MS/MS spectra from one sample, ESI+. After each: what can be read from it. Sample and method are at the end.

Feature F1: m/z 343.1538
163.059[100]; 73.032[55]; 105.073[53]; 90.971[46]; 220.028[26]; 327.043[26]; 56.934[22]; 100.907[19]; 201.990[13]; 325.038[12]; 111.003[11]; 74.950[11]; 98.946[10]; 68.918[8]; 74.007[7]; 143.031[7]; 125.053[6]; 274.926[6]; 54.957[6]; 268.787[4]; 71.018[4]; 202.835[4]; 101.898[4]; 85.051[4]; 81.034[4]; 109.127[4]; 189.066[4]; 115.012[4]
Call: Tentative composition C20H23O5+. Some main peaks are unassigned, so the spectrum may be mixed. Retention time: 3593 s.

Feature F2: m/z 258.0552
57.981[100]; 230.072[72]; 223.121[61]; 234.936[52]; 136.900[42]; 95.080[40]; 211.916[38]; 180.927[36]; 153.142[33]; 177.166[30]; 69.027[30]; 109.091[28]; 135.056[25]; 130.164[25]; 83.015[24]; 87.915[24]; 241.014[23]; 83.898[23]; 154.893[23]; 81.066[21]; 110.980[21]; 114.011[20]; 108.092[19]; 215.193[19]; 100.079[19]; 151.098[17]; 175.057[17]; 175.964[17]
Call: Tentative composition C12H13NNaO2S+. Another ion of the same compound would help confirm this. Some main peaks are unassigned, so the spectrum may be mixed. Retention time: 3589 s.

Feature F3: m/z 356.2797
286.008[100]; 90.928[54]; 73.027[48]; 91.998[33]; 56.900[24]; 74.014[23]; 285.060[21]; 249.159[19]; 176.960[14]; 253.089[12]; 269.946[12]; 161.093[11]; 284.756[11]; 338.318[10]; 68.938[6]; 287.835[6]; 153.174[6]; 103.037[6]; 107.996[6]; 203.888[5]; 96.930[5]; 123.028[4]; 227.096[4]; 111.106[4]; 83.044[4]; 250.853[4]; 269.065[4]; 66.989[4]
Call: Tentative composition C20H38NO4+. Some main peaks are unassigned, so the spectrum may be mixed. Retention time: 3593 s.

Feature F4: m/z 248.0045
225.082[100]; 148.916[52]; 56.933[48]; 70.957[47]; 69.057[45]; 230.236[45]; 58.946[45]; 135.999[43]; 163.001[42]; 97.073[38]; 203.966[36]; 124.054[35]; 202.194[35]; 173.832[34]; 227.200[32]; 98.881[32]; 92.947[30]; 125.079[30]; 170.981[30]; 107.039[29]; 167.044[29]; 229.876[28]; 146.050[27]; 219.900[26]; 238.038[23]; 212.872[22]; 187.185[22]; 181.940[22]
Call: Unassigned. Retention time: 3590 s.

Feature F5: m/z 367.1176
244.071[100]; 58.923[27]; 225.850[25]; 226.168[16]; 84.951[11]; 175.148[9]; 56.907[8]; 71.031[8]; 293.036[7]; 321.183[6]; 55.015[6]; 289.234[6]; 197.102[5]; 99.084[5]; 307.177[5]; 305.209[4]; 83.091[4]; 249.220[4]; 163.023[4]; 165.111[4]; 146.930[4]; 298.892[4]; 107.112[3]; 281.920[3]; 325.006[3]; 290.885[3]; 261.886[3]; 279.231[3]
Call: Tentative composition C21H19O6+. Retention time: 3591 s.

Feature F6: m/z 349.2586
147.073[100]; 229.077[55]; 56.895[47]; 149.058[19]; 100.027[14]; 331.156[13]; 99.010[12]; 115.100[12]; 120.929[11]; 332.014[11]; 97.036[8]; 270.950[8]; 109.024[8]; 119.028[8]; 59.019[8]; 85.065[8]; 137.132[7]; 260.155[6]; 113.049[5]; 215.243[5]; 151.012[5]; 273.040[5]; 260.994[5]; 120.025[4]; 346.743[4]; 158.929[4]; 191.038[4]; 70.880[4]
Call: Unknown. Retention time: 3589 s.

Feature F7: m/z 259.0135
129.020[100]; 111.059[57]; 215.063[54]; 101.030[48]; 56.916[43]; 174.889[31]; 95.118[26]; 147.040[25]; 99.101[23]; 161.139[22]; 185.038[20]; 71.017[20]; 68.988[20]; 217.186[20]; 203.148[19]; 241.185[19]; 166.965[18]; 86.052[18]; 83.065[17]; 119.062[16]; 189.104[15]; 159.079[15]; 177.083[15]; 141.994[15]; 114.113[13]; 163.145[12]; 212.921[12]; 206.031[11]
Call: Not annotated. Retention time: 3593 s.

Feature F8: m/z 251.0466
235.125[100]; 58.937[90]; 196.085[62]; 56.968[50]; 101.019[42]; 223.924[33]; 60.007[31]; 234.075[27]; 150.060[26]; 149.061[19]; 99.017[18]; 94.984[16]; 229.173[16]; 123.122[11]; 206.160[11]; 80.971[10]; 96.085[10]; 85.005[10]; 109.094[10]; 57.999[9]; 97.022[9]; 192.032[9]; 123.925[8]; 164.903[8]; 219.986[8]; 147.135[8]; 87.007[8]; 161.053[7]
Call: Not annotated. Retention time: 3591 s.

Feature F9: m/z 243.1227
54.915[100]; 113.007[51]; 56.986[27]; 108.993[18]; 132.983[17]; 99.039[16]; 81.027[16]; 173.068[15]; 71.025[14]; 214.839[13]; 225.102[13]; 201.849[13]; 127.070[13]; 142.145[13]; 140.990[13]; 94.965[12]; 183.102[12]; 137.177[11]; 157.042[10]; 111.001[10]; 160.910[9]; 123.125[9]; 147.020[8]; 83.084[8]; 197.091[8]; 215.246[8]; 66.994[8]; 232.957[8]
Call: Tentative composition C12H19O5+. Another ion of the same compound would help confirm this. Some main peaks are unassigned, so the spectrum may be mixed. Retention time: 3589 s.

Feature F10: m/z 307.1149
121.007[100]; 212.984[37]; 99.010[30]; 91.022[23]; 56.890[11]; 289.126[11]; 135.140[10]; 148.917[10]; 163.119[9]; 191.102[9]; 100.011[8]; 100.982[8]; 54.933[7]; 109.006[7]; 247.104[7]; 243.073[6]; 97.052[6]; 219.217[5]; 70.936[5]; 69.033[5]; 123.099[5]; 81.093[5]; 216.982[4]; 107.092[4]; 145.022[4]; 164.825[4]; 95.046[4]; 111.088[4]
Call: Tentative composition C14H20NaO6+. Another ion of the same compound would help confirm this. Some main peaks are unassigned, so the spectrum may be mixed. Retention time: 3591 s.

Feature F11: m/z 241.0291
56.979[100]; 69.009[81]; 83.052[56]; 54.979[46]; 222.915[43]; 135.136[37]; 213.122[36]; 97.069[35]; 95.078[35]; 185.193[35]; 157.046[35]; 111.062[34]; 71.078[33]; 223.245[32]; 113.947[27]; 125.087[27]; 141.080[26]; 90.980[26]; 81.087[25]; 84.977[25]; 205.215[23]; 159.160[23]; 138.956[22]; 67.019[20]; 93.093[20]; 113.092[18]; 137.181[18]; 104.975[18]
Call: No annotation. Retention time: 3593 s.

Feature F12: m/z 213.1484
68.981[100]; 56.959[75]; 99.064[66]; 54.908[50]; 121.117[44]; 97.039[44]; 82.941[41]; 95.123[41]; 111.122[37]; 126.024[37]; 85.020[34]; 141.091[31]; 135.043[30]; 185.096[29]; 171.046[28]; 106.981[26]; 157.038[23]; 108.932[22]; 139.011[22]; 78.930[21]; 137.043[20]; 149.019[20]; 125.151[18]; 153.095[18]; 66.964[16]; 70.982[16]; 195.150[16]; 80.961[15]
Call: Tentative composition C12H21O3+. Another ion of the same compound would help confirm this. Some main peaks are unassigned, so the spectrum may be mixed. Retention time: 3593 s.

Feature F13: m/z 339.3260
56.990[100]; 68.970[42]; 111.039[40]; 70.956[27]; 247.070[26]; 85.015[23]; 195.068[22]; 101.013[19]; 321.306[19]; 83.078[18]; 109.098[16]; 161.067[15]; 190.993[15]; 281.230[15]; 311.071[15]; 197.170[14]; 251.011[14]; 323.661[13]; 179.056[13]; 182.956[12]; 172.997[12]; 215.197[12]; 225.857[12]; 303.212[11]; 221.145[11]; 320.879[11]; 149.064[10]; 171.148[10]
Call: Tentative composition C22H43O2+. Some main peaks are unassigned, so the spectrum may be mixed. Retention time: 3590 s.

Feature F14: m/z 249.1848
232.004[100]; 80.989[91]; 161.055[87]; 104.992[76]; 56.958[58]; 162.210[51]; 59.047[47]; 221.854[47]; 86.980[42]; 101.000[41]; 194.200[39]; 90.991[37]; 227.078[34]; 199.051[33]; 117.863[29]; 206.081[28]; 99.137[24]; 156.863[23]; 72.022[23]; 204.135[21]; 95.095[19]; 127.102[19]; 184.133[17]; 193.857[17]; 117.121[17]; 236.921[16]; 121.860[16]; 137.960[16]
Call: Tentative composition C16H25O2+. Some main peaks are unassigned, so the spectrum may be mixed. Retention time: 3589 s.

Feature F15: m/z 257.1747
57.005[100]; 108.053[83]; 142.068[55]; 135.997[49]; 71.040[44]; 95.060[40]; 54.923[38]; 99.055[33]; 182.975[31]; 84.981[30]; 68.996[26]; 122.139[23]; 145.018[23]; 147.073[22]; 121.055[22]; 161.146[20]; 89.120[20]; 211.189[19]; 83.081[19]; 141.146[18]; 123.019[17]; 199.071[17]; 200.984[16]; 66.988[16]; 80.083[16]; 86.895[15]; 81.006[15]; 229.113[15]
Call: No annotation. Retention time: 3590 s.

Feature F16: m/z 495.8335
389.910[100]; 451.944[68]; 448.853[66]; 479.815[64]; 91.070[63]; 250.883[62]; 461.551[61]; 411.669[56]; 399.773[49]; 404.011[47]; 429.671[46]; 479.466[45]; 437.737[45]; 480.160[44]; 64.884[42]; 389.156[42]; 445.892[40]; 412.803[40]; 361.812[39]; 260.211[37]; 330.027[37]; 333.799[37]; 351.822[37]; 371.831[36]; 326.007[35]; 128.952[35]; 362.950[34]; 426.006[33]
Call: Likely inorganic or metal-containing ion. Retention time: 3592 s.

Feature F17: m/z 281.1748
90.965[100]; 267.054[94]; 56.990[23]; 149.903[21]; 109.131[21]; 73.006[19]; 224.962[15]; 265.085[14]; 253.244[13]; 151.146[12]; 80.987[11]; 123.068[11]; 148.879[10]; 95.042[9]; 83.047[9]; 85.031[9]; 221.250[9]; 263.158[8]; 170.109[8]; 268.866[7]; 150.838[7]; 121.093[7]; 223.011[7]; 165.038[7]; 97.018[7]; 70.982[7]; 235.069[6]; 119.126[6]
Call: Tentative composition C16H25O4+. Some main peaks are unassigned, so the spectrum may be mixed. Retention time: 3593 s.

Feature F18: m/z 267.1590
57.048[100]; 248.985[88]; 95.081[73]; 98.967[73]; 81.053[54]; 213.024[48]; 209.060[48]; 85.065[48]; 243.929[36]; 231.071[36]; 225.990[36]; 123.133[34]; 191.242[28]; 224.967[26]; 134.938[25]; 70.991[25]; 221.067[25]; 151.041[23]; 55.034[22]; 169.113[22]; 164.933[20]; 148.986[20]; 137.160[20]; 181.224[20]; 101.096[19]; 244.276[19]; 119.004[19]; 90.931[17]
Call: Tentative composition C15H23O4+. Some main peaks are unassigned, so the spectrum may be mixed. Retention time: 3589 s.

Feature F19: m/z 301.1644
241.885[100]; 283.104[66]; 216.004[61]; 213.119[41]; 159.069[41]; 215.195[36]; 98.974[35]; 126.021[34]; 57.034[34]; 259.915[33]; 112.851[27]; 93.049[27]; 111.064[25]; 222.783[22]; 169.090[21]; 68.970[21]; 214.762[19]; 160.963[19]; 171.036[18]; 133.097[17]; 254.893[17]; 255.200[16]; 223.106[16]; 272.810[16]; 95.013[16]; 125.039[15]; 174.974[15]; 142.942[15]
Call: Unassigned. Retention time: 3591 s.

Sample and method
Sample origin: Homo sapiens
MS platform: Orbitrap Eclipse
Preparation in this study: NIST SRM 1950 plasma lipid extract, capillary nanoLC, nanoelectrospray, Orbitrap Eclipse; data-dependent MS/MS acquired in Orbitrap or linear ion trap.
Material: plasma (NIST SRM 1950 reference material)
Method: MS/MS in quadrupole linear ion trap
Data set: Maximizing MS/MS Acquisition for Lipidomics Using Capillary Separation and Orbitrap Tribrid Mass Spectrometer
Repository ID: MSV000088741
